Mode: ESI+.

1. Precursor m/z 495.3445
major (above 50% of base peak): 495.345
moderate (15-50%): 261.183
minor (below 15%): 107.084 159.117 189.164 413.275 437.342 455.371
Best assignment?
Tentative composition C30H48NaO4+. (p = 0.85). Retention time: 399 s.
Peak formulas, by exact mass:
  159.117 = C12H15+
  189.164 = C14H21+
  261.183 = C15H26NaO2+
  437.342 = C30H45O2+ loss of H3NaO2
  495.345 = C30H48NaO4+ (precursor)
Possible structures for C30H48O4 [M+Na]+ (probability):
  Alisol B, CC(CC(O)C1OC1(C)C)C1=C2CC(O)C3C4(C)CCC(=O)C(C)(C)C4CCC3(C)C2(C)CC1: 30%
  other: 70%

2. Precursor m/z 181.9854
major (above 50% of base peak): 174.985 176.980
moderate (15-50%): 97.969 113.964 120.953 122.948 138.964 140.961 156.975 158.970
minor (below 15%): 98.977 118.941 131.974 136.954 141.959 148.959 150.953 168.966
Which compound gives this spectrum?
Reads as inorganic or metal-containing ion. (p = 0.80). Retention time: 751 s.

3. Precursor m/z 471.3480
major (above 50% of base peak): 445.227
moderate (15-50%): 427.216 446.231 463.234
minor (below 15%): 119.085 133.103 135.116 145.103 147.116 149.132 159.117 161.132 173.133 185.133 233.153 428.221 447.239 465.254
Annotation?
By mass alone: 173.133 C13H17+, 161.132 C12H17+, 159.117 C12H15+, 119.085 C9H11+. Retention time: 369 s.

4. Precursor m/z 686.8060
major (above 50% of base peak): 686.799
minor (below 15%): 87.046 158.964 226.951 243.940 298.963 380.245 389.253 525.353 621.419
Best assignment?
Reads as inorganic or metal-containing ion. (p = 0.80). Retention time: 720 s.

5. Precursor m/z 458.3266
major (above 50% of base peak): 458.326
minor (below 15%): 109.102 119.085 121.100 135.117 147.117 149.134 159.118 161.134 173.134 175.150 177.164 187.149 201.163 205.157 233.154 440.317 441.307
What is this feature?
Ion formula C28H44NO4+; adduct and structure open. Retention time: 388 s.

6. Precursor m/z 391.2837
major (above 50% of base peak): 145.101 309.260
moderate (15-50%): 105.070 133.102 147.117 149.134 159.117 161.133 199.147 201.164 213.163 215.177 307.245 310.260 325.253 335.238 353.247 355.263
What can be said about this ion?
Tentatively 12-Ketolithocholic acid, CC(CCC(=O)O)C1CCC2C3CCC4CC(O)CCC4(C)C3CC(=O)C12C (C24H38O4, [M+H]+). Likely class: Steroids and steroid derivatives. (p = 0.55). Retention time: 374 s.
Peak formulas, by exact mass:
  105.070 = C8H9+
  133.102 = C10H13+
  145.101 = C11H13+
  147.117 = C11H15+
  159.117 = C12H15+
  161.133 = C12H17+
  201.164 = C15H21+
  325.253 = C23H33O+ loss of CH6O3
  355.263 = C24H35O2+ loss of 2 H2O
Possible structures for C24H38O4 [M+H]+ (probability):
  12-Ketolithocholic acid, CC(CCC(=O)O)C1CCC2C3CCC4CC(O)CCC4(C)C3CC(=O)C12C: 55%
  CC(CC(O)C(=O)O)C1CCC2C3CCC4CCCCC4(C)C3CC(=O)C12C: 5%
  7beta-Hydroxy-12-oxo-5beta-cholan-24-oic Acid, CC(CCC(=O)O)C1CCC2C3C(O)CC4CCCCC4(C)C3CC(=O)C12C: 4%
  other: 36%

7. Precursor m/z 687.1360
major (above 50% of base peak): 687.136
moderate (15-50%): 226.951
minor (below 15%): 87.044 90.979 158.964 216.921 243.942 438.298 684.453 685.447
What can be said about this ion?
Reads as inorganic or metal-containing ion. (p = 0.65). Retention time: 718 s.

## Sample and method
Sample origin: Mus musculus
Acquired on: maXis
Preparation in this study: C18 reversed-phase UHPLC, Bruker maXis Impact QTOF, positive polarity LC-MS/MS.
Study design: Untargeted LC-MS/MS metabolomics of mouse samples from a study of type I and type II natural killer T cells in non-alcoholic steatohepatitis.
Method: C18 reversed-phase UHPLC, positive mode, maXis Impact
Dataset: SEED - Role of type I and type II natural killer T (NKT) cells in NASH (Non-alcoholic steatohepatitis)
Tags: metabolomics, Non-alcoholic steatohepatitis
